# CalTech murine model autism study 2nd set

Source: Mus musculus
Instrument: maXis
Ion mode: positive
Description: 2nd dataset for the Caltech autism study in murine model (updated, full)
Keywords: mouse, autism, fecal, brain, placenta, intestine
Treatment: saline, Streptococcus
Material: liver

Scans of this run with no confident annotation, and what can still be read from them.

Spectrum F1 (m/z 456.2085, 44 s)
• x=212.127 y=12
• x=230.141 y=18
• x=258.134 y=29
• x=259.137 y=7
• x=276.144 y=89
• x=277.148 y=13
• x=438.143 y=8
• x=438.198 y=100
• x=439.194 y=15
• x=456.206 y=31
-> Best ion formula, uncertain: C18H34NO12+. This spectrum alone may not be enough to confirm it. Confidence 0.66.
Annotated peaks: 456.206 = C18H34NO12+ precursor; 438.198 = C18H32NO11+; 276.144 = C12H22NO6+; 258.134 = C12H20NO5+

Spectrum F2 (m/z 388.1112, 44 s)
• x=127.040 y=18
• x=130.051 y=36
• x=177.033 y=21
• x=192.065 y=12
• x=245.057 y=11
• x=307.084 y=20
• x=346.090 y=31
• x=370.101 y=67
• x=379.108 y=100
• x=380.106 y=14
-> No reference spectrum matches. Formula: undetermined. Neutral losses: H2O to 370.101.

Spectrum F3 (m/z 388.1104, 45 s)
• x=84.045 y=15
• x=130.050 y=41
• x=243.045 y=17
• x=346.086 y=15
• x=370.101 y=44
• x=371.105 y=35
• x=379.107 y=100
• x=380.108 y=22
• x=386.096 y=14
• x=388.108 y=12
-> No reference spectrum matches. Formula: undetermined. Neutral losses: H2O to 370.101. Fragments with one fitting formula: 130.050 C5H8NO3+, 84.045 C4H6NO+.

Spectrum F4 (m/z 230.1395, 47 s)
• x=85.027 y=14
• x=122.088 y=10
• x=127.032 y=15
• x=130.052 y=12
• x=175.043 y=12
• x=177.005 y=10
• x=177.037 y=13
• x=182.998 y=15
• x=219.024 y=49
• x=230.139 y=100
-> Best ion formula, uncertain: C11H20NO4+. May be an in-source fragment.

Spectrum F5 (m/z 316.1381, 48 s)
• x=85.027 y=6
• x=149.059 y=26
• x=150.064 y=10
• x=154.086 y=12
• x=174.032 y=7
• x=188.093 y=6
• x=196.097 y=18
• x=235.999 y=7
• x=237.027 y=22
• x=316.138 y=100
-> Best ion formula, uncertain: C12H23NNaO7+. This ion alone may not settle the call.

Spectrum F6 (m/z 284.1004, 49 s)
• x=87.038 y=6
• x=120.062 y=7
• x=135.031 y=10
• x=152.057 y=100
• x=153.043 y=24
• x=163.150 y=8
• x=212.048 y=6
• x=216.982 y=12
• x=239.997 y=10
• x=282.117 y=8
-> Likely formula C10H13N5O5 ([M+H]+, ion C10H14N5O5+). Likely class: Purine nucleosides. Confidence 0.90.
Annotated peaks: 153.043 = C7H7NO3+•; 152.057 = C5H6N5O+; 135.031 = C5H3N4O+
Candidates for C10H13N5O5 [M+H]+, with the chance of each: Guanosine, Nc1nc2c(ncn2C2OC(CO)C(O)C2O)c(=O)[nH]1 (0.26); Crotonoside, Nc1nc(O)nc2c1ncn2C1OC(CO)C(O)C1O (0.05); none of these (0.69)

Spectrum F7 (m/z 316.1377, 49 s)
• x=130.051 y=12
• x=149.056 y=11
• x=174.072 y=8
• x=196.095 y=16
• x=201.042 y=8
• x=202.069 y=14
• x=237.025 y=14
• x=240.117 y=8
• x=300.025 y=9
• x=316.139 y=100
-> Best ion formula, uncertain: C12H23NNaO7+. This ion alone may not settle the call.

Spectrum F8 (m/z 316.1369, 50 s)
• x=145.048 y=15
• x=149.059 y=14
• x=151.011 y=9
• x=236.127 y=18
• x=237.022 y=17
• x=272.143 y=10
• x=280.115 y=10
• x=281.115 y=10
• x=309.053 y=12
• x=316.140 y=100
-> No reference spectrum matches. Formula: undetermined. Neutral losses: 2 H2O to 280.115.

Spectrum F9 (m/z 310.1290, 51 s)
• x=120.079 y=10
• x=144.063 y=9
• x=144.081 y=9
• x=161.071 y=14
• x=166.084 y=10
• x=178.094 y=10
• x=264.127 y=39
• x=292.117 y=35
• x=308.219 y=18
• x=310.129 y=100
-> Ion formula C15H20NO6+; adduct and structure open. A better scan would help confirm this.

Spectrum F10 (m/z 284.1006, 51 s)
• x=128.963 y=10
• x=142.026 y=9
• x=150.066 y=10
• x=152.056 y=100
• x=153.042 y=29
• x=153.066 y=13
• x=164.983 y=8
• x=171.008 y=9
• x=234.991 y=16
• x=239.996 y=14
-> Likely formula C10H13N5O5 ([M+H]+, ion C10H14N5O5+). A better scan would help confirm this. Confidence 0.84.
Annotated peaks: 153.066 = C7H9N2O2+; 153.042 = C7H7NO3+•; 152.056 = C4H10NO5+; 150.066 = C7H8N3O+
Candidates for C10H13N5O5 [M+H]+, with the chance of each: Guanosine, Nc1nc2c(ncn2C2OC(CO)C(O)C2O)c(=O)[nH]1 (0.32); Nc1nc2c(ncn2CC2OC(O)C(O)C2O)c(=O)[nH]1 (0.06); Crotonoside, Nc1nc(O)nc2c1ncn2C1OC(CO)C(O)C1O (0.04); 7-beta-Ribofuranosylguanine, Nc1nc2ncn(C3OC(CO)C(O)C3O)c2c(=O)[nH]1 (0.03); none of these (0.55)

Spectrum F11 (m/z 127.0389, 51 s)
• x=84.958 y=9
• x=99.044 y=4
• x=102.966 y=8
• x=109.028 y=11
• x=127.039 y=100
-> Best ion formula, uncertain: C6H7O3+.

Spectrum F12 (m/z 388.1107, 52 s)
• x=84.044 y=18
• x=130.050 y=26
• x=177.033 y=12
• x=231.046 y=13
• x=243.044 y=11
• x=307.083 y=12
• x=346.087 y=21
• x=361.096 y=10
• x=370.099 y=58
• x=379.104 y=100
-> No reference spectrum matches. Formula: undetermined. Neutral losses: H2O to 370.099. Fragments with one fitting formula: 130.050 C5H8NO3+, 84.044 C4H6NO+.

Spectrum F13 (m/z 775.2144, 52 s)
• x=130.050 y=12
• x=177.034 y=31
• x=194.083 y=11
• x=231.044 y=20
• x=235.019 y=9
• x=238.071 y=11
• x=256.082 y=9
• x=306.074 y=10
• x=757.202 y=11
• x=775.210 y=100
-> Best ion formula, uncertain: C26H43N6O17S2+. Confidence 0.59.
Annotated peaks: 775.210 = C26H43N6O17S2+ precursor; 757.202 = C26H41N6O16S2+; 238.071 = C11H12NO5+; 194.083 = C10H12NO3+; 130.050 = C5H8NO3+
Candidates for C26H42N6O17S2 [M+H]+, with the chance of each: NC(CCC(=O)NC(CSSCC(NC(=O)CCC(NCC(=O)C(O)C(O)C(O)CO)C(=O)O)C(=O)NCC(=O)O)C(=O)NCC(=O)O)C(=O)O (in silico) (0.17); none of these (0.83)

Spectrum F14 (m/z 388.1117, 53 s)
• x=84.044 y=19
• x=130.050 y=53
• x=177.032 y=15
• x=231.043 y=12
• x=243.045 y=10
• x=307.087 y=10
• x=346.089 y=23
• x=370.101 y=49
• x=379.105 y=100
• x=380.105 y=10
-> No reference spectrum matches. Formula: undetermined. Neutral losses: H2O to 370.101. Fragments with one fitting formula: 130.050 C5H8NO3+, 84.044 C4H6NO+.

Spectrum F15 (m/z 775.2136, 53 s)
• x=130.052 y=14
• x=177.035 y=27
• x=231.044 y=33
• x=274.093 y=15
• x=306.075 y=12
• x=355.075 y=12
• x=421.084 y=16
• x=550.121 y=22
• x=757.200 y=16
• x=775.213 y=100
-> Best ion formula, uncertain: C26H43N6O17S2+. Confidence 0.59.
Annotated peaks: 775.213 = C26H43N6O17S2+ precursor; 757.200 = C26H41N6O16S2+
Candidates for C26H42N6O17S2 [M+H]+, with the chance of each: NC(CCC(=O)NC(CSSCC(NC(=O)CCC(NCC(=O)C(O)C(O)C(O)CO)C(=O)O)C(=O)NCC(=O)O)C(=O)NCC(=O)O)C(=O)O (in silico) (0.17); none of these (0.83)

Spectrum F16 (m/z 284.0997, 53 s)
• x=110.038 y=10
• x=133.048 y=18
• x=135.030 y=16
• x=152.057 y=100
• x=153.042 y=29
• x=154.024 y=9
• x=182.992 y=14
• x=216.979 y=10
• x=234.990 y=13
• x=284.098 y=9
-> Likely formula C10H13N5O5 ([M+H]+, ion C10H14N5O5+). Confidence 0.76.
Annotated peaks: 284.098 = C10H14N5O5+ precursor; 154.024 = C5H4N3O3+; 153.042 = C7H7NO3+•; 152.057 = C5H6N5O+; 135.030 = C5H3N4O+
Candidates for C10H13N5O5 [M+H]+, with the chance of each: Guanosine, Nc1nc2c(ncn2C2OC(CO)C(O)C2O)c(=O)[nH]1 (0.36); Nc1nc2c(ncn2CC2OC(O)C(O)C2O)c(=O)[nH]1 (0.09); Crotonoside, Nc1nc(O)nc2c1ncn2C1OC(CO)C(O)C1O (0.09); 7-beta-Ribofuranosylguanine, Nc1nc2ncn(C3OC(CO)C(O)C3O)c2c(=O)[nH]1 (0.04); none of these (0.42)

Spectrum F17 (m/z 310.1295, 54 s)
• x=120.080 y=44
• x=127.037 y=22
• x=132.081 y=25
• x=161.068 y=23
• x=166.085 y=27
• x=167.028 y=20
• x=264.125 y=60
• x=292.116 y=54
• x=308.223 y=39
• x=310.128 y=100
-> Ion formula C15H20NO6+; adduct and structure open.

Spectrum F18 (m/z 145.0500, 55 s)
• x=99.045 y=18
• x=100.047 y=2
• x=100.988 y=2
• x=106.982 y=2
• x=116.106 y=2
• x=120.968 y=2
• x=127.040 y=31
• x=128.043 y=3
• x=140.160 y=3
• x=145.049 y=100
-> Ion formula C6H9O4+; adduct and structure open. A better scan would help confirm this.

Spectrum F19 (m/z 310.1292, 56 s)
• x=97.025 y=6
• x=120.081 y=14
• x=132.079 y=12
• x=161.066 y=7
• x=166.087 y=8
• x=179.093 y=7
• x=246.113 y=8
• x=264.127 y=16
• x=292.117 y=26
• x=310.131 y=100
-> Best ion formula, uncertain: C15H20NO6+.

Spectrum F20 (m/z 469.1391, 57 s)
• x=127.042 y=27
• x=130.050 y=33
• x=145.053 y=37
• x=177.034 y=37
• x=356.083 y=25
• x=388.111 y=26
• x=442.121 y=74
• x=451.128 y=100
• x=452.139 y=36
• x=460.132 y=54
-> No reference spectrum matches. Formula: undetermined. Neutral losses: H2O to 451.128. Fragments with one fitting formula: 130.050 C5H8NO3+.

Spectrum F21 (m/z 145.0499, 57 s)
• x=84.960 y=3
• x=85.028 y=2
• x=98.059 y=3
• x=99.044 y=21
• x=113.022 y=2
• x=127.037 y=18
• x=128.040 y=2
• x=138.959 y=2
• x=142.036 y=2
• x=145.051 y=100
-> Ion formula C6H9O4+; adduct and structure open. A better scan would help confirm this.

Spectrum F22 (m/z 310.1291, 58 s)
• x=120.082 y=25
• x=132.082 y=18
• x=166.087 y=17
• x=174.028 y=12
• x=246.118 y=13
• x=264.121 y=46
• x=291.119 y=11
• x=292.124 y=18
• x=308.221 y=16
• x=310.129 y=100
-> Best ion formula, uncertain: C15H20NO6+.

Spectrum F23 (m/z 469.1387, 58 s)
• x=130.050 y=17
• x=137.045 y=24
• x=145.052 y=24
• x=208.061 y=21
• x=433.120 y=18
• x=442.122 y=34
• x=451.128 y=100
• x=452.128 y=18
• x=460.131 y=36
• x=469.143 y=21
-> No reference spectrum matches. Formula: undetermined. Neutral losses: H2O to 451.128. Fragments with one fitting formula: 130.050 C5H8NO3+.

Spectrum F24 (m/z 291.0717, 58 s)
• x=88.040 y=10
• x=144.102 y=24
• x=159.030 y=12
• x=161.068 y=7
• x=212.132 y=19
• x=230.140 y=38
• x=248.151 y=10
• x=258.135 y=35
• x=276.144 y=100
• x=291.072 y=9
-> Best ion formula, uncertain: C10H12N4NaO5+. Some main peaks are unassigned, so the spectrum may be mixed.

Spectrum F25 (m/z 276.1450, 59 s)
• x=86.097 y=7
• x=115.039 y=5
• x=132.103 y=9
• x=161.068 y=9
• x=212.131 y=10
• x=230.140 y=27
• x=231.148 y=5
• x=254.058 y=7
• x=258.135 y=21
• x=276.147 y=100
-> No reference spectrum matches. Formula: undetermined. Neutral losses: H2O to 258.135, CH2O2 to 230.140. Fragments with one fitting formula: 132.103 C6H14NO2+, 115.039 C5H7O3+, 86.097 C5H12N+.

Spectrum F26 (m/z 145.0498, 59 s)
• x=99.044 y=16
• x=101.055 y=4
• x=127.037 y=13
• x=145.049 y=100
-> Ion formula C6H9O4+; adduct and structure open.

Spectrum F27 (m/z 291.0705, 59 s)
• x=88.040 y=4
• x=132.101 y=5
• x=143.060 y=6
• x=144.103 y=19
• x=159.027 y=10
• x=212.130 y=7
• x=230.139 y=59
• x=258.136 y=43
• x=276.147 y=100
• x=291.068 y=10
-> Best ion formula, uncertain: C10H12N4NaO5+. Some main peaks are unassigned, so the spectrum may be mixed.

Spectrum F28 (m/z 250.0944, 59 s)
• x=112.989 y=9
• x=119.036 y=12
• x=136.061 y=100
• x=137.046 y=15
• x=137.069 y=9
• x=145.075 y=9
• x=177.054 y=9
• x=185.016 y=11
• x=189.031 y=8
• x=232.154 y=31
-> Ion formula C10H12N5O3+; adduct and structure open. A better scan would help confirm this.

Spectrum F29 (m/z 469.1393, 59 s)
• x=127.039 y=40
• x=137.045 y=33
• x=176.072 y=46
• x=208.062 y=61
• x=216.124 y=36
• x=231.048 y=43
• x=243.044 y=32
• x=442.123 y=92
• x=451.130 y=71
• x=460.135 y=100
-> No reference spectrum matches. Formula: undetermined. Neutral losses: H2O to 451.130. Fragments with one fitting formula: 127.039 C6H7O3+.

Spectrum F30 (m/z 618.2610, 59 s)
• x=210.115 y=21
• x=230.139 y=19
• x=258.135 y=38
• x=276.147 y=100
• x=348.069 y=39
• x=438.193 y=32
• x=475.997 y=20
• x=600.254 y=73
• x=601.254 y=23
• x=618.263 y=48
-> Ion formula C24H44NO17+; adduct and structure open. A better scan would help confirm this.

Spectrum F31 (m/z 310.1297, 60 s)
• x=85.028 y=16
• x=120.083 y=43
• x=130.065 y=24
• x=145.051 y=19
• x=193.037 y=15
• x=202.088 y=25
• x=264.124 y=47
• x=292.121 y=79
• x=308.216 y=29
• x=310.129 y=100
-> Best ion formula, uncertain: C15H20NO6+.

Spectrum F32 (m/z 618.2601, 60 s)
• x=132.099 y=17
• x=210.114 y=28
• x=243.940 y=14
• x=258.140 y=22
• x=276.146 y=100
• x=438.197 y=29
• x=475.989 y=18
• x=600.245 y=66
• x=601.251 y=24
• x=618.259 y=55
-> Best ion formula, uncertain: C24H44NO17+. A better scan would help confirm this.

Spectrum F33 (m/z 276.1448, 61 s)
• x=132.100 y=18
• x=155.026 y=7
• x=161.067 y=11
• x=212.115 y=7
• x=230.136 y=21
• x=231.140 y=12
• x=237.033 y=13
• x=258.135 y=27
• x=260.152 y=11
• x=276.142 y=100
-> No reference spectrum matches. Formula: undetermined. Neutral losses: H2O to 258.135.

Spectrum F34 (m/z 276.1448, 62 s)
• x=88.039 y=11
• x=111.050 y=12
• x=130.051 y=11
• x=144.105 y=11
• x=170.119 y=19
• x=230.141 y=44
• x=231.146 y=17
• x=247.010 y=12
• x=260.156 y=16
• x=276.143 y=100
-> Ion formula C12H22NO6+; adduct and structure open. A better scan would help confirm this.
